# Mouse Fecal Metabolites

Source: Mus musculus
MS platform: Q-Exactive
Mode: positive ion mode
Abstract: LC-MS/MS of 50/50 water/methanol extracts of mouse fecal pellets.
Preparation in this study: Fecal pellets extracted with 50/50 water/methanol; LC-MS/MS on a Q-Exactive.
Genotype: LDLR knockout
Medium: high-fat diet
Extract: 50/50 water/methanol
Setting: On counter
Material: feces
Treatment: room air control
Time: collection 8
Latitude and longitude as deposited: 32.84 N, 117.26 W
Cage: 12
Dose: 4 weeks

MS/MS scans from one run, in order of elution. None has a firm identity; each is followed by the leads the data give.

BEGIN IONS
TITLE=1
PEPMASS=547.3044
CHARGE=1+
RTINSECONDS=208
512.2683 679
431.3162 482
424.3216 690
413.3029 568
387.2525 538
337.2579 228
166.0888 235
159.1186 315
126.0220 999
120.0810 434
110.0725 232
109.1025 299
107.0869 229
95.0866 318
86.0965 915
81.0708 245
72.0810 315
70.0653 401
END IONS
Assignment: Tentative composition C26H47N2O8S+. Another ion of the same compound would help confirm this. (p = 0.82).
Fragment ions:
70.0653: C4H8N+
72.0810: C4H10N+
81.0708: C6H9+
86.0965: C5H12N+
95.0866: C7H11+
120.0810: C8H10N+
126.0220: C2H8NO3S+
166.0888: C6H16NO2S+
387.2525: C24H35O4+
413.3029: C22H41N2O5+
512.2683: C26H42NO7S+ loss of H2O + NH3

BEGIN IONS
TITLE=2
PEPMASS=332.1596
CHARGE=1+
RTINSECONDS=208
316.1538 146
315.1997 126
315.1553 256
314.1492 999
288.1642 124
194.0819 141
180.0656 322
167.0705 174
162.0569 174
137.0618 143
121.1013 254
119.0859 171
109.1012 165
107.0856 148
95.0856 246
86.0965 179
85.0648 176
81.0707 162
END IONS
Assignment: Tentative composition C17H22N3O4+. This spectrum alone may not be enough to confirm it. (p = 0.57).
Fragment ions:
81.0707: C6H9+
85.0648: C5H9O+
86.0965: C5H12N+
95.0856: C7H11+
107.0856: C8H11+
109.1012: C8H13+
119.0859: C9H11+
121.1013: C9H13+
167.0705: C9H11O3+
180.0656: C9H10NO3+
194.0819: C10H12NO3+
314.1492: C17H20N3O3+ loss of H2O

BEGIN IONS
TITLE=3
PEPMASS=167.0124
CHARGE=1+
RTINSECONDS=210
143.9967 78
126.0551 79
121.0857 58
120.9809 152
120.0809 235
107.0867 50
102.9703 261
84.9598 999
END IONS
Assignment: Likely calcium adduct ion: CaC5H7N2O2+. This scan alone may not settle the call. (p = 0.80)

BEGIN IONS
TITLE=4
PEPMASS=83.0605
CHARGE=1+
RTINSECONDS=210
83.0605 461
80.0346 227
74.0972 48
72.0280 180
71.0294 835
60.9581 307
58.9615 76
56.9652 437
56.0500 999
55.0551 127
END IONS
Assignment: Ion formula C4H7N2+; adduct and structure open. This scan alone may not settle the call. Much of the strong signal is not assigned to this ion.

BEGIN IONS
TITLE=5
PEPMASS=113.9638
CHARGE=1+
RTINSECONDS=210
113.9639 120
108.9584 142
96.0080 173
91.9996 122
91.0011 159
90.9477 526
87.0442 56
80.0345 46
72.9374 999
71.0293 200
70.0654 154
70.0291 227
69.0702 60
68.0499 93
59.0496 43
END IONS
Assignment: Likely iron adduct ion: FeC2H4NO+. (p = 0.97)

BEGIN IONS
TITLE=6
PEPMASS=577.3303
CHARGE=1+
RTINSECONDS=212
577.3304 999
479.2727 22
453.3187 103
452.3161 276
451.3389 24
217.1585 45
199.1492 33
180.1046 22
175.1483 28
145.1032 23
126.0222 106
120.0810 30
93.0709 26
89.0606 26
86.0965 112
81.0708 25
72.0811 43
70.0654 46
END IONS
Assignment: Tentative composition C31H49N2O6S+. (p = 0.76).
Fragment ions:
70.0654: C4H8N+
72.0811: C4H10N+
81.0708: C6H9+
86.0965: C5H12N+
93.0709: C7H9+
120.0810: C8H10N+
126.0222: C2H8NO3S+
175.1483: C13H19+
180.1046: C7H18NO2S+
199.1492: C15H19+
217.1585: C15H21O+
452.3161: C29H42NO3+
479.2727: C29H39N2O2S+ loss of C2H10O4
577.3304: C31H49N2O6S+ (precursor)

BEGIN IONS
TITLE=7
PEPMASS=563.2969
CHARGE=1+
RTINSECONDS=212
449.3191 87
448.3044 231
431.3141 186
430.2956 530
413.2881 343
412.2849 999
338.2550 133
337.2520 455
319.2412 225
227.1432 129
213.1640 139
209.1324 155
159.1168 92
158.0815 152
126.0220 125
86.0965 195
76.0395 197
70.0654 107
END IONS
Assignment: Ion formula C26H47N2O9S+; adduct and structure open. Likely class: Steroids and steroid derivatives. (p = 0.92).
Fragment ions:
70.0654: C4H8N+
76.0395: C2H6NO2+
86.0965: C5H12N+
126.0220: C2H8NO3S+
158.0815: C7H12NO3+
159.1168: C12H15+
213.1640: C16H21+
227.1432: C16H19O+
431.3141: C22H43N2O6+

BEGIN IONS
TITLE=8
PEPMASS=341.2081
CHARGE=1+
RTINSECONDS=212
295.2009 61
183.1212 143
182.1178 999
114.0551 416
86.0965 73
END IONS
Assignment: C17H29N2O5+; most likely C17H28N2O5 as [M+H]+. No structure assigned. Likely class: Carboxylic acids and derivatives. This scan alone may not settle the call. (p = 0.80).
Fragment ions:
86.0965: C5H12N+
114.0551: C5H8NO2+
182.1178: C10H16NO2+
295.2009: C16H27N2O3+ loss of CH2O2

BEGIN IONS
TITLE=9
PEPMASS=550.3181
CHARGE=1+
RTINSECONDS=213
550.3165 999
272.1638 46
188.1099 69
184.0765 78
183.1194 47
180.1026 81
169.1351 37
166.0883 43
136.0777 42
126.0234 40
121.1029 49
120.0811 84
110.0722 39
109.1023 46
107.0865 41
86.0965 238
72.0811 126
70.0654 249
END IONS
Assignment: Fragments with one fitting formula: 120.0811 C8H10N+, 107.0865 C8H11+, 86.0965 C5H12N+, 72.0811 C4H10N+, 70.0654 C4H8N+. Possible markers: 120.0811 (phenylalanine immonium), 86.0965 (leucine or isoleucine immonium), 70.0654 (proline immonium).

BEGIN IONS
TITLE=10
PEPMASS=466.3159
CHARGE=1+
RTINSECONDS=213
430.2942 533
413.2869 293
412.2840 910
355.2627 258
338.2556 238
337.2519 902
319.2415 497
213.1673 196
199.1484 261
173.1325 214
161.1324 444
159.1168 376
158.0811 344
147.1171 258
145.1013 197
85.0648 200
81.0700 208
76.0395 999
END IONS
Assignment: [M+H]+ of C26H43NO6; best candidate, uncertain: glycohyocholic acid, CC(CCC(=O)NCC(=O)O)C1CCC2C3C(O)C(O)C4CC(O)CCC4(C)C3CCC12C. Likely class: Steroids and steroid derivatives. (p = 0.67).
Structure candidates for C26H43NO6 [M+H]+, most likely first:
glycohyocholic acid, CC(CCC(=O)NCC(=O)O)C1CCC2C3C(O)C(O)C4CC(O)CCC4(C)C3CCC12C (0.67)
something else (0.33)
Fragment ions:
76.0395: C2H6NO2+
81.0700: C6H9+
85.0648: C5H9O+
145.1013: C11H13+
147.1171: C11H15+
158.0811: C7H12NO3+
159.1168: C12H15+
161.1324: C12H17+
173.1325: C13H17+
199.1484: C15H19+
319.2415: C24H31+
337.2519: C24H33O+
355.2627: C24H35O2+
412.2840: C26H38NO3+ loss of 3 H2O
430.2942: C26H40NO4+ loss of 2 H2O

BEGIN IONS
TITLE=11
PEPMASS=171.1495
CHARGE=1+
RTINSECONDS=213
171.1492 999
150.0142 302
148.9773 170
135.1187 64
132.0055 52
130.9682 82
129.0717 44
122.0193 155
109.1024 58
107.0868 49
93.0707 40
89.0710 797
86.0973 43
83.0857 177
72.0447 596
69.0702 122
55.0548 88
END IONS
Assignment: [M+H]+ of C9H18N2O; best candidate, uncertain: 3-Cyclohexyl-1,1-dimethylurea, CN(C)C(=O)NC1CCCCC1. (p = 0.62).
Structure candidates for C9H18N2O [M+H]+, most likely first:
3-Cyclohexyl-1,1-dimethylurea, CN(C)C(=O)NC1CCCCC1 (0.62)
something else (0.38)
Fragment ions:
55.0548: C4H7+
69.0702: C5H9+
72.0447: C3H6NO+ loss of C6H13N
83.0857: C6H11+ loss of C3H8N2O
86.0973: C5H12N+ loss of C4H7NO
89.0710: C3H9N2O+ loss of C6H10
93.0707: C7H9+ loss of C2H10N2O
171.1492: C9H19N2O+ (precursor)

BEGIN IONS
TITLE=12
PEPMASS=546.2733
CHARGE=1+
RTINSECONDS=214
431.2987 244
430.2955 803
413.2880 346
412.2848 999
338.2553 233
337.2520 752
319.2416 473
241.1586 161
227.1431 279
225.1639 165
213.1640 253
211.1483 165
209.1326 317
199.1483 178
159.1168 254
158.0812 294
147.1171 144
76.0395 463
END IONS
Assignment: Ion formula C26H44NO9S+; adduct and structure open. Likely class: Steroids and steroid derivatives. (p = 0.98).
Fragment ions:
76.0395: C2H6NO2+
147.1171: C11H15+
158.0812: C7H12NO3+
159.1168: C12H15+
199.1483: C15H19+
209.1326: C16H17+
211.1483: C16H19+
213.1640: C16H21+
225.1639: C17H21+
227.1431: C16H19O+
241.1586: C17H21O+
319.2416: C24H31+
337.2520: C24H33O+

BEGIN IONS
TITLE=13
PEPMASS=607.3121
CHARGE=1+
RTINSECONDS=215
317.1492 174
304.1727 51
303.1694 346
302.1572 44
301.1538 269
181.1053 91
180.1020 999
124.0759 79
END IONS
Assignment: Tentative composition C33H43N4O7+. (p = 0.76).
Fragment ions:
124.0759: C7H10NO+
180.1020: C10H14NO2+
301.1538: C17H21N2O3+
303.1694: C17H23N2O3+
317.1492: C17H21N2O4+

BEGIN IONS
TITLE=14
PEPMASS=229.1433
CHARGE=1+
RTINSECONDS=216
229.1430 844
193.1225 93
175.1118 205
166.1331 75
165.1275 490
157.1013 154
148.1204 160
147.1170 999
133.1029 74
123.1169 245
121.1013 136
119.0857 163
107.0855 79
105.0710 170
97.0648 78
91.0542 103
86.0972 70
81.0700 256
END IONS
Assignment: Probably FA 12:2;O2, C12H20O4, as [M+H]+. (p = 0.77).
Fragment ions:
81.0700: C6H9+
91.0542: C7H7+
97.0648: C6H9O+
107.0855: C8H11+
119.0857: C9H11+
121.1013: C9H13+
123.1169: C9H15+
147.1170: C11H15+ loss of CH6O4
157.1013: C12H13+ loss of H8O4
165.1275: C11H17O+ loss of CH2O2 + H2O
175.1118: C12H15O+ loss of 3 H2O
193.1225: C12H17O2+ loss of 2 H2O
229.1430: C12H21O4+ (precursor)

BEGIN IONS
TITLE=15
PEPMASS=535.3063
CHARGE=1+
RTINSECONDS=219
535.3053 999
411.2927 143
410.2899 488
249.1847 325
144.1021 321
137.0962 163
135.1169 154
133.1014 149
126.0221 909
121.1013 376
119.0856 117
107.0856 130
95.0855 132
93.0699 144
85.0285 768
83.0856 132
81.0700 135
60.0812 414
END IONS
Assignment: C25H47N2O8S+; most likely C25H46N2O8S as [M+H]+. No structure assigned. (p = 0.83).
Structure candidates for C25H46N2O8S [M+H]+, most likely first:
C[N+](C)(C)CC(CC(=O)[O-])OC(=O)CCCCCCCC=CCCCCCC(=O)NCCS(=O)(=O)O (in silico) (0.18)
something else (0.82)
Fragment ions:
60.0812: C3H10N+
81.0700: C6H9+
83.0856: C6H11+
85.0285: C4H5O2+
93.0699: C7H9+
95.0855: C7H11+
107.0856: C8H11+
119.0856: C9H11+
121.1013: C9H13+
126.0221: C2H8NO3S+
133.1014: C10H13+
135.1169: C10H15+
137.0962: C9H13O+
144.1021: C7H14NO2+
249.1847: C16H25O2+
410.2899: C23H40NO5+
535.3053: C25H47N2O8S+ (precursor)

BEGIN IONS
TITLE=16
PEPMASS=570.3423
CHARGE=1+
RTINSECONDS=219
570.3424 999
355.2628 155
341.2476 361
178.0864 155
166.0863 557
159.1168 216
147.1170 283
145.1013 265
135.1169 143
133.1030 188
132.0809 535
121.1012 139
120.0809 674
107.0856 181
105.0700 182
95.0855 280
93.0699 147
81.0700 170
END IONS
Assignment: Candidate ion formulas, none certain: C33H48NO7+, score 0.88. Under C33H48NO7+: main product ions: 355.2628 C24H35O2+, 341.2476 C23H33O2+, 178.0864 C10H12NO2+, 166.0863 C9H12NO2+, 159.1168 C12H15+, 147.1170 C11H15+, 145.1013 C11H13+, 135.1169 C10H15+, 132.0809 C9H10N+, 121.1012 C9H13+, 120.0809 C8H10N+, 107.0856 C8H11+, 105.0700 C8H9+, 95.0855 C7H11+, 93.0699 C7H9+, 81.0700 C6H9+.

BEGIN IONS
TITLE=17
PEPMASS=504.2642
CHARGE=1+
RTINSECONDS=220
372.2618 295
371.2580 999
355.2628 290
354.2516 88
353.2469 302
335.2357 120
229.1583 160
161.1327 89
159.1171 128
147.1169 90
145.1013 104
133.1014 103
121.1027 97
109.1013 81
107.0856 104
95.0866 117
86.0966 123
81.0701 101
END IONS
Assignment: Tentative composition C24H42NO8S+.

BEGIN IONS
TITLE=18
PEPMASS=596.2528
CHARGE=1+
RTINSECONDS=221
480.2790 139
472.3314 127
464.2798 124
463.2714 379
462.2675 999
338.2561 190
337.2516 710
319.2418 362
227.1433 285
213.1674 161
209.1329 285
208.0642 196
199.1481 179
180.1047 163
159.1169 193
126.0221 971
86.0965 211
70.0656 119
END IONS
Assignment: Tentatively 3-Sulfocholyltaurine, CC(CCC(=O)NCCS(=O)(=O)O)C1CCC2C3C(O)CC4CC(OS(=O)(=O)O)CCC4(C)C3CC(O)C12C or a related isomer (C26H45NO10S2, [M+H]+). Likely class: Steroids and steroid derivatives. (p = 0.52).
Structure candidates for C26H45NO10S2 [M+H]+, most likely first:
3-Sulfocholyltaurine, CC(CCC(=O)NCCS(=O)(=O)O)C1CCC2C3C(O)CC4CC(OS(=O)(=O)O)CCC4(C)C3CC(O)C12C (0.40)
CC(CCC(=O)NCCS(=O)(=O)O)C1CCC2C3C(OS(=O)(=O)O)CC4CC(O)CCC4(C)C3CC(O)C12C (0.13)
CC(CCC(=O)NCCS(=O)(=O)O)C1CCC2C3C(OS(=O)(=O)O)C(O)C4CC(O)CCC4(C)C3CCC12C (0.06)
something else (0.41)
Fragment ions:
70.0656: C4H8N+
86.0965: C5H12N+
126.0221: C2H8NO3S+
159.1169: C12H15+
180.1047: C7H18NO2S+
199.1481: C15H19+
208.0642: C7H14NO4S+
209.1329: C16H17+
213.1674: C13H25S+
227.1433: C16H19O+
319.2418: C24H31+
337.2516: C24H33O+
462.2675: C22H40NO9+

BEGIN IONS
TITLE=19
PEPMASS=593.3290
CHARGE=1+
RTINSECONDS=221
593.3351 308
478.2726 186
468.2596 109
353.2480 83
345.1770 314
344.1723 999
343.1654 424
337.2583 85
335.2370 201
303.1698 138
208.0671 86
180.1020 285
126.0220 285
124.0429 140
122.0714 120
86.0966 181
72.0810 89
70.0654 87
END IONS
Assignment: C33H45N4O6+; most likely C33H44N4O6 as [M+H]+. No structure assigned. Likely class: Tetrapyrroles and derivatives. (p = 0.88).
Structure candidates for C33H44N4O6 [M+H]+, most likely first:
Urobilinogen, CCC1=C(C)C(Cc2[nH]c(Cc3[nH]c(CC4NC(=O)C(C)=C4CC)c(C)c3CCC(=O)O)c(CCC(=O)O)c2C)NC1=O (0.39)
CCC1=C(C)C(Cc2[nH]c(Cc3[nH]c(CC4NC(=O)C(CC)=C4C)c(C)c3CCC(=O)O)c(CCC(=O)O)c2C)NC1=O (0.07)
CCC=C(C)C(CC1=NC(=Cc2[nH]c(CC3NC(=O)C(C)=C3CC)c(C)c2CCC(=O)O)C(CCC(=O)O)=C1C)NC=O (0.04)
something else (0.50)
Fragment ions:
70.0654: C4H8N+
72.0810: C4H10N+
86.0966: C5H12N+
122.0714: C6H8N3+
180.1020: C10H14NO2+
303.1698: C17H23N2O3+
335.2370: C24H31O+
343.1654: C19H23N2O4+
344.1723: C19H24N2O4+•
353.2480: C24H33O2+
468.2596: C27H36N2O5+•
593.3351: C33H45N4O6+ (precursor)

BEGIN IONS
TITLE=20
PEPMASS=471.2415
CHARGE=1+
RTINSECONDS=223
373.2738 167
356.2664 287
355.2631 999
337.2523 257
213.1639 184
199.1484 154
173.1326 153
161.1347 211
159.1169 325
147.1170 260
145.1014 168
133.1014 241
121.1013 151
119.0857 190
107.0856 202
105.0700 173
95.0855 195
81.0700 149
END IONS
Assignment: Tentative composition C24H39O7S+. Likely class: Steroids and steroid derivatives. (p = 0.74).
Fragment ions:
81.0700: C6H9+
95.0855: C7H11+
105.0700: C8H9+
107.0856: C8H11+
119.0857: C9H11+
121.1013: C9H13+
133.1014: C10H13+
145.1014: C11H13+
147.1170: C11H15+
159.1169: C12H15+
173.1326: C13H17+
199.1484: C15H19+
213.1639: C16H21+
373.2738: C24H37O3+ loss of H2O4S

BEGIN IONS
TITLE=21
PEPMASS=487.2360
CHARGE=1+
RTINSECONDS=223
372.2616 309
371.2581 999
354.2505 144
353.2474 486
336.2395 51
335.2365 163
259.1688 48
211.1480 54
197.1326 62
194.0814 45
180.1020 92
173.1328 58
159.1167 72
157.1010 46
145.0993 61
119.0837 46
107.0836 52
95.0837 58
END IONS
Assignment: Tentative composition C24H39O8S+. This scan alone may not settle the call.

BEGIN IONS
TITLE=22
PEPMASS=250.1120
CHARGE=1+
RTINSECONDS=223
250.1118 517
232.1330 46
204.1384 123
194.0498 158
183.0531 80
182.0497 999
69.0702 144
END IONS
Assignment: [M+H]+ of C11H15N5S; best candidate, uncertain: N-(3-methylbut-2-enyl)-2-methylsulfanyl-7H-purin-6-amine, CSc1nc(NCC=C(C)C)c2[nH]cnc2n1. (p = 0.69).
Structure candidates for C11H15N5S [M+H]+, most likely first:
N-(3-methylbut-2-enyl)-2-methylsulfanyl-7H-purin-6-amine, CSc1nc(NCC=C(C)C)c2[nH]cnc2n1 (0.69)
something else (0.31)
Fragment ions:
69.0702: C5H9+
182.0497: C6H8N5S+ loss of C5H8
194.0498: C7H8N5S+ loss of C4H8
250.1118: C11H16N5S+ (precursor)

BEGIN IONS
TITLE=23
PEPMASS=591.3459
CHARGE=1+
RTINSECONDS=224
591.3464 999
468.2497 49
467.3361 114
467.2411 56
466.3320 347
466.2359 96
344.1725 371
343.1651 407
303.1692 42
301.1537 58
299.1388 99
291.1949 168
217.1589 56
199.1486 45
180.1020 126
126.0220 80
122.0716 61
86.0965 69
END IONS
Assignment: Fragments with one fitting formula: 86.0965 C5H12N+. Possible markers: 86.0965 (leucine or isoleucine immonium).

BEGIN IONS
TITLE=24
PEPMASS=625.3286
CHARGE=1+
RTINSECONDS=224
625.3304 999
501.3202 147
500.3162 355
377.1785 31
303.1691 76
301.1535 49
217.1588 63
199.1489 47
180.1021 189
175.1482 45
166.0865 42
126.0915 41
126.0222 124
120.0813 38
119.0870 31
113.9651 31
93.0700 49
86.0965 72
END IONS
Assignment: Fragments with one fitting formula: 120.0813 C8H10N+, 93.0700 C7H9+, 86.0965 C5H12N+. Possible markers: 86.0965 (leucine or isoleucine immonium).

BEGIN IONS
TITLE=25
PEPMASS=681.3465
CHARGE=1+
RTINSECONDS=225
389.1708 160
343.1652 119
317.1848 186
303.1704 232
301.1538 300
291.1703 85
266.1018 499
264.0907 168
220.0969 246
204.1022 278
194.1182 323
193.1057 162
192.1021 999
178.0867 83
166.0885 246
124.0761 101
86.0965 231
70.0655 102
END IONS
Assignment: Fragments with one fitting formula: 124.0761 C7H10NO+, 86.0965 C5H12N+, 70.0655 C4H8N+. Possible markers: 86.0965 (leucine or isoleucine immonium).
